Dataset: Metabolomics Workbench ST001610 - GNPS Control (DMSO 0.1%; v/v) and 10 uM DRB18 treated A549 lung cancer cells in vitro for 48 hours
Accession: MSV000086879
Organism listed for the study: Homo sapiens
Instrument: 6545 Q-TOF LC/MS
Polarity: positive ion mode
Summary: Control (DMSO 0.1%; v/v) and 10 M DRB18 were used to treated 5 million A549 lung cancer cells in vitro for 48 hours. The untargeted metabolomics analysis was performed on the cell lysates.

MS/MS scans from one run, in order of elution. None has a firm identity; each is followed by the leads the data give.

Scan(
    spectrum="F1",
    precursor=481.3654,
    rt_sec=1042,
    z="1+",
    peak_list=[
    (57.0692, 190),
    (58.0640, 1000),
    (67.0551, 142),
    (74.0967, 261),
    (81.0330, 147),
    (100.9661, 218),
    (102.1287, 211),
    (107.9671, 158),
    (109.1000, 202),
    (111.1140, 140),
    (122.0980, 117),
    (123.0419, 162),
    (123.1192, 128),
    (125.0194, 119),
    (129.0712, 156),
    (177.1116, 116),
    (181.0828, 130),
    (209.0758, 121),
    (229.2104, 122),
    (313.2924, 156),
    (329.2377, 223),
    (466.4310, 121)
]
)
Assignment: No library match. No formula scored well. Fragments with one fitting formula: 74.0967 C4H12N+, 58.0640 C3H8N+, 57.0692 C4H9+.

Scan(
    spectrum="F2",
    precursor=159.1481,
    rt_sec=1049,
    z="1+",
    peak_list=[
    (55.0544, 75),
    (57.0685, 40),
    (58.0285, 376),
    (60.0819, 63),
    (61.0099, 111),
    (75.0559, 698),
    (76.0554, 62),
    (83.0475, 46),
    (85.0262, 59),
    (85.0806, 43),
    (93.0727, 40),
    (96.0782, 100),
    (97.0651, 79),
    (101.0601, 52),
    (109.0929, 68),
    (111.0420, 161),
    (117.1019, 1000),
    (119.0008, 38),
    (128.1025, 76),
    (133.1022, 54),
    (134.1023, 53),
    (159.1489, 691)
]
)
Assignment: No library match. No formula scored well. Fragments with one fitting formula: 117.1019 C5H13N2O+, 75.0559 C2H7N2O+, 58.0285 C2H4NO+, 55.0544 C4H7+.

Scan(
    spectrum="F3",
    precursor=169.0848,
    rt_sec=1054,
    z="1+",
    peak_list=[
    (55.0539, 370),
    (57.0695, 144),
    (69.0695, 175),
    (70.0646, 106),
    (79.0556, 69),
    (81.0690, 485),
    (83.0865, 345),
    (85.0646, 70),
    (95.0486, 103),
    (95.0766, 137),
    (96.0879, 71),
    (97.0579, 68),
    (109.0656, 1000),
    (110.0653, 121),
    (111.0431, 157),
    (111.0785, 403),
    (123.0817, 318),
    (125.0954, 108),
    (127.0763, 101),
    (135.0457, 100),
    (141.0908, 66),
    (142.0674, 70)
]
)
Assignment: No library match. No formula scored well. Fragments with one fitting formula: 81.0690 C6H9+, 69.0695 C5H9+, 57.0695 C4H9+, 55.0539 C4H7+.

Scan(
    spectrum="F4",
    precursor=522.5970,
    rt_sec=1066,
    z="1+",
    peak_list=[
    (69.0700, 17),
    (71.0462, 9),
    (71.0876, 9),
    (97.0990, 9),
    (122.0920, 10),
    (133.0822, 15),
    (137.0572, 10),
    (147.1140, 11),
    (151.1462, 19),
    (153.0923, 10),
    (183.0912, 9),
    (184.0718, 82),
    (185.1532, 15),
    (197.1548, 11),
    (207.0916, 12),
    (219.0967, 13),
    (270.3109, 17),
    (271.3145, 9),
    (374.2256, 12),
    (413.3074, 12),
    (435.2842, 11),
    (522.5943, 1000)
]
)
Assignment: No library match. No formula scored well. Fragments with one fitting formula: 69.0700 C5H9+.

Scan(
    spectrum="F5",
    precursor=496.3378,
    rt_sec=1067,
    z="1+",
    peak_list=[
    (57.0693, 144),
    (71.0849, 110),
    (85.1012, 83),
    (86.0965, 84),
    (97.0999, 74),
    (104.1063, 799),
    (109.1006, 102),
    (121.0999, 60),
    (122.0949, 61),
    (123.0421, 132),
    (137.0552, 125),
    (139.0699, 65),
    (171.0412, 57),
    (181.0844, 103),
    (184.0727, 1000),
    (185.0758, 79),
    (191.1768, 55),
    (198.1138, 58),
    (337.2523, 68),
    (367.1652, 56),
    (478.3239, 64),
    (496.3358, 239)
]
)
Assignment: Best ion formula, uncertain: C24H51NO7P+. This scan alone may not settle the call.
Assigned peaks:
- 496.3358 precursor
- 184.0727 C5H15NO4P+
- 181.0844 C10H13O3+
- 171.0412 C4H12O5P+
- 121.0999 C9H13+
- 109.1006 C8H13+
- 104.1063 C5H14NO+
- 97.0999 C7H13+
- 86.0965 C5H12N+
- 85.1012 C6H13+
- 71.0849 C5H11+
- 57.0693 C4H9+

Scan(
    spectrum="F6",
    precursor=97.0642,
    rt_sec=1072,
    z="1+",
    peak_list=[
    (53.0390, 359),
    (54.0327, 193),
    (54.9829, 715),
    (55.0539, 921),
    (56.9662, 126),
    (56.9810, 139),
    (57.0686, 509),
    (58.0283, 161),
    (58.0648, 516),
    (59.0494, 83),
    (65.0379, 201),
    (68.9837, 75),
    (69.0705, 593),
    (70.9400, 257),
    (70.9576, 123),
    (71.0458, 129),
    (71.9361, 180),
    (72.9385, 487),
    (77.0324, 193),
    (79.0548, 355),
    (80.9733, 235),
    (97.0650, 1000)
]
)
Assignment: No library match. No formula scored well. Neutral losses: CH4O to 65.0379, C2H2O to 55.0539. Fragments with one fitting formula: 79.0548 C6H7+, 69.0705 C5H9+, 65.0379 C5H5+, 59.0494 C3H7O+, 55.0539 C4H7+, 54.0327 C3H4N+, 53.0390 C4H5+.

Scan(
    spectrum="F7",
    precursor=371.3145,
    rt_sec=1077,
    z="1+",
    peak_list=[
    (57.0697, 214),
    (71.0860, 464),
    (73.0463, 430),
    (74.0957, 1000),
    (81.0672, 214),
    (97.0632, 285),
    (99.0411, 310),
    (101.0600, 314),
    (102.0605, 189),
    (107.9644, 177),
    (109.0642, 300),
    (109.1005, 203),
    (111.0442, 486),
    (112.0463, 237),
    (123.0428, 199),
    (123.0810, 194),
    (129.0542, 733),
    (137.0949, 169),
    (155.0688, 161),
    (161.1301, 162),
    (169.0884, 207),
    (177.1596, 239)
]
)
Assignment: Best ion formula, uncertain: C22H43O4+. This scan alone may not settle the call.

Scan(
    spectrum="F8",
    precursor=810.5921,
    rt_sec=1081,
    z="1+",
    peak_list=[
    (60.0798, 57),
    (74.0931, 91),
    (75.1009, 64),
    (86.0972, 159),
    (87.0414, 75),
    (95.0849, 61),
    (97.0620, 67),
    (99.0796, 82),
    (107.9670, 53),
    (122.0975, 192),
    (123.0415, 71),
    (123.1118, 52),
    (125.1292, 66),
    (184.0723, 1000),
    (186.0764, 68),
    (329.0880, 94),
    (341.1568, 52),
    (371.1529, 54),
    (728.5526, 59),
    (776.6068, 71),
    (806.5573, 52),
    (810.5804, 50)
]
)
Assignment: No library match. No formula scored well. Fragments with one fitting formula: 95.0849 C7H11+, 86.0972 C5H12N+, 60.0798 C3H10N+.

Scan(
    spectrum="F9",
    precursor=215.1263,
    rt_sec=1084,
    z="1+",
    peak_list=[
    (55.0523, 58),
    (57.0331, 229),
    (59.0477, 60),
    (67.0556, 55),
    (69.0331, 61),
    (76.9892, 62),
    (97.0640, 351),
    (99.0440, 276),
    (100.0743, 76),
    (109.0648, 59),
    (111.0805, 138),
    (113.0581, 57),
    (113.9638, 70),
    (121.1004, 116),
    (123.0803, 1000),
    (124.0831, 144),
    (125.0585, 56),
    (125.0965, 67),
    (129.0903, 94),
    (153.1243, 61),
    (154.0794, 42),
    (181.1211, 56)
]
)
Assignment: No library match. No formula scored well. Fragments with one fitting formula: 125.0965 C8H13O+, 121.1004 C9H13+, 111.0805 C7H11O+, 109.0648 C7H9O+, 57.0331 C3H5O+.

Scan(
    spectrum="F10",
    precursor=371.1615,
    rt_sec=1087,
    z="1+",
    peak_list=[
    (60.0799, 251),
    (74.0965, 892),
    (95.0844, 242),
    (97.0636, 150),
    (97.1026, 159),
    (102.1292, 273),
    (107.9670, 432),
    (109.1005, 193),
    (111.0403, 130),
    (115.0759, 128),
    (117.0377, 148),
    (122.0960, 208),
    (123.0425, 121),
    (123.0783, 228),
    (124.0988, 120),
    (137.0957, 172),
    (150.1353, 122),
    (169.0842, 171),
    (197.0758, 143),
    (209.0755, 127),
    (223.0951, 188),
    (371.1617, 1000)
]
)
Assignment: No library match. No formula scored well. Fragments with one fitting formula: 122.0960 C8H12N+, 115.0759 C6H11O2+, 109.1005 C8H13+, 74.0965 C4H12N+, 60.0799 C3H10N+.

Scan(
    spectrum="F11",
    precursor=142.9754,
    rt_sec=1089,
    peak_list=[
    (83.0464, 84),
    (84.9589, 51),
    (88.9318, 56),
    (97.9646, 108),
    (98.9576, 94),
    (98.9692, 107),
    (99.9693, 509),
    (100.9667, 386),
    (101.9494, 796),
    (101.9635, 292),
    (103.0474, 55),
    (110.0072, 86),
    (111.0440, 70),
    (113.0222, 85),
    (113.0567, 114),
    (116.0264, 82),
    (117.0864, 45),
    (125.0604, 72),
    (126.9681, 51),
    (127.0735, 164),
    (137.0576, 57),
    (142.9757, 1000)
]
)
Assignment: Likely inorganic or metal-containing ion.

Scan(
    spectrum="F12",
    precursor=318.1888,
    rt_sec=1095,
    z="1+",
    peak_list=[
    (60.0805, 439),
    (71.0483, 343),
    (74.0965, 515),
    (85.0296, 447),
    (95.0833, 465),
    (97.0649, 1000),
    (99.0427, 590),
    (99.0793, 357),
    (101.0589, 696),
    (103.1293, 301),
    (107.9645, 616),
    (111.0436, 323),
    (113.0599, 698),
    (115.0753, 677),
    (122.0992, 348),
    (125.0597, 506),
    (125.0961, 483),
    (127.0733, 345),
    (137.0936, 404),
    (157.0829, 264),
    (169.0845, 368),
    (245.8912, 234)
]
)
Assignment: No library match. No formula scored well. Fragments with one fitting formula: 125.0961 C8H13O+, 113.0599 C6H9O2+, 97.0649 C6H9O+, 74.0965 C4H12N+, 60.0805 C3H10N+.

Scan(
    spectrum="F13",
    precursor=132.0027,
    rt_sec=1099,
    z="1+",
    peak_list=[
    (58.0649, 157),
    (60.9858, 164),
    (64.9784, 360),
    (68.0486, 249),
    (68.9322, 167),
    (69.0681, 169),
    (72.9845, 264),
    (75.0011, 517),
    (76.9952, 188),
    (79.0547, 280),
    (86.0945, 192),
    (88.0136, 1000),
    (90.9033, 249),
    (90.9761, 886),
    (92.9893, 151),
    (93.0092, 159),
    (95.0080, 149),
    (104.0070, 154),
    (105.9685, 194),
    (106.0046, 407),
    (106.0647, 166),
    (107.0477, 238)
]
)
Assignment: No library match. No formula scored well. Neutral losses: CO to 104.0070.

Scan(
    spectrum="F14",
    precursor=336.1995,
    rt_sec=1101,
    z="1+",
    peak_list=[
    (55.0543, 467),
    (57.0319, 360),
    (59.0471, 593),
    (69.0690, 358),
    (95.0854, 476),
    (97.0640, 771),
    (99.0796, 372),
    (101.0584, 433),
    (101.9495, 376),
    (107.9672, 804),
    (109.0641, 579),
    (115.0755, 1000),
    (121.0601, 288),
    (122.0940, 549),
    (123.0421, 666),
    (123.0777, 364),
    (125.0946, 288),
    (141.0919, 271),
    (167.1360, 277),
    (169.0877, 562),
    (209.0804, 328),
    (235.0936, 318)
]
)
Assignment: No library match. No formula scored well. Fragments with one fitting formula: 115.0755 C6H11O2+, 95.0854 C7H11+, 69.0690 C5H9+, 55.0543 C4H7+.

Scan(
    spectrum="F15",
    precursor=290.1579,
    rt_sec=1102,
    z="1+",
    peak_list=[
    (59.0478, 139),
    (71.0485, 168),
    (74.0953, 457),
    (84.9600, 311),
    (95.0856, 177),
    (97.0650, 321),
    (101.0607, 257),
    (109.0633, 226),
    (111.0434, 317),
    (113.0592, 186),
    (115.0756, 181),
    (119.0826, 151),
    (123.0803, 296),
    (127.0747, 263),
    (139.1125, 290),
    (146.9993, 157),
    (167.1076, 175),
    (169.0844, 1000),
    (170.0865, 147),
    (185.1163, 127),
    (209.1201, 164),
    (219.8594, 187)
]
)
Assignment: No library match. No formula scored well. Fragments with one fitting formula: 97.0650 C6H9O+, 95.0856 C7H11+, 74.0953 C4H12N+.
